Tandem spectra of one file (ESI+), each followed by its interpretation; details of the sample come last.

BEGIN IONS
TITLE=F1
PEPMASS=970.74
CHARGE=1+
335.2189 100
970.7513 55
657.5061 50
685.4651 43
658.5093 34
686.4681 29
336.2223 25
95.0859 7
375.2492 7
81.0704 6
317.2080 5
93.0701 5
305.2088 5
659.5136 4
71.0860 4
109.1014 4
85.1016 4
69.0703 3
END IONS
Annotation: Best ion formula, uncertain: C57H102NaO10+. RT = 10.4 min

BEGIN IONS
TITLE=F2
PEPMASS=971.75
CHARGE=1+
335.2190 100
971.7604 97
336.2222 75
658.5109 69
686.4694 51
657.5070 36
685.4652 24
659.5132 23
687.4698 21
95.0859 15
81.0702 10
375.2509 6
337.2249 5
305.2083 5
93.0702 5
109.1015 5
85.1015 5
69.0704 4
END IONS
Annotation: Low-mass fragments fit 95.0859 C7H11+, 81.0702 C6H9+. No confident formula. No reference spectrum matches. RT = 10.4 min

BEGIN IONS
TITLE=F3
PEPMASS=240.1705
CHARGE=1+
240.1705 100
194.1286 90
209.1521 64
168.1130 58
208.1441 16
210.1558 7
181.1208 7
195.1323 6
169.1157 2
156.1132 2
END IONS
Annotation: Low-mass fragments fit 168.1130 C8H14N3O+. No confident formula. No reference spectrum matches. RT = 10.3 min

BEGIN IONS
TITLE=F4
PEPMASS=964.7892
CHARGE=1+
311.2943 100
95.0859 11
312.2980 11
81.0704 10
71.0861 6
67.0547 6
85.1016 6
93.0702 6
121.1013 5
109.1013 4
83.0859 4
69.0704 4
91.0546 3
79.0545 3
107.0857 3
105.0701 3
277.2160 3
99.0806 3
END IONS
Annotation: Low-mass fragments fit 121.1013 C9H13+, 95.0859 C7H11+, 93.0702 C7H9+, 85.1016 C6H13+, 81.0704 C6H9+, 71.0861 C5H11+, 67.0547 C5H7+. No confident formula. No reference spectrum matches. RT = 10.4 min

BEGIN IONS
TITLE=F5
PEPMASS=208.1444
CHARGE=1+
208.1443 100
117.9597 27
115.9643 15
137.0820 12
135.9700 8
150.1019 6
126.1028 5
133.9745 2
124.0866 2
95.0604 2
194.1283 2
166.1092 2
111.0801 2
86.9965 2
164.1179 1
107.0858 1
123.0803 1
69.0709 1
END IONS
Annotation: Low-mass fragments fit 164.1179 C9H14N3+, 126.1028 C6H12N3+, 124.0866 C6H10N3+, 107.0858 C8H11+, 95.0604 C5H7N2+. No confident formula. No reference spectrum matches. RT = 10.5 min

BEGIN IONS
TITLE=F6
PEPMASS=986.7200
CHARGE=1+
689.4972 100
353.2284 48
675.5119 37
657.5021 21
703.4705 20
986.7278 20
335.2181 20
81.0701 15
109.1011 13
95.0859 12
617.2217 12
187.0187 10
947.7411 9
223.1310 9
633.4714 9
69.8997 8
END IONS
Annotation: Low-mass fragments fit 109.1011 C8H13+, 95.0859 C7H11+, 81.0701 C6H9+. No confident formula. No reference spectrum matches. RT = 10.5 min

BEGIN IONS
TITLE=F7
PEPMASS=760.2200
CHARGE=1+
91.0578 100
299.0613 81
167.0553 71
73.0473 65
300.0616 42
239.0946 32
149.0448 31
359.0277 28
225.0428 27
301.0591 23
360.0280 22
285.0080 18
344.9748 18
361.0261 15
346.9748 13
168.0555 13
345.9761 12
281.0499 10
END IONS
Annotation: Likely siloxane background ion. RT = 10.3 min

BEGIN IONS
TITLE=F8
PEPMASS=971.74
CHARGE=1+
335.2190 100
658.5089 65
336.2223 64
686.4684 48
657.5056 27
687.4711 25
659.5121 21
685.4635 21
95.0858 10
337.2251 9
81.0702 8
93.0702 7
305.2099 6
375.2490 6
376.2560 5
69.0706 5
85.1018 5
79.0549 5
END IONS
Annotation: Best ion formula, uncertain: C57H102NaO10+. The selected precursor is its M+2 isotope peak. RT = 10.4 min

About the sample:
Organism or sample type: Euphorbiaceae
Instrument: Q-Exactive Plus
Study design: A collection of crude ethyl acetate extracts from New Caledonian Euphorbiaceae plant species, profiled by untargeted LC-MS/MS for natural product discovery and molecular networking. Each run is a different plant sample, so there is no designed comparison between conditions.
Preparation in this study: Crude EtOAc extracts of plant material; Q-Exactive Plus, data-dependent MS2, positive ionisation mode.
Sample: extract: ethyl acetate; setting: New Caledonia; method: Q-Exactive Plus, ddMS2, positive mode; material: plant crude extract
Dataset: New Caledonian Euphorbiaceae part1
Tags: euphorbiaceae, new-caledonia
Accession: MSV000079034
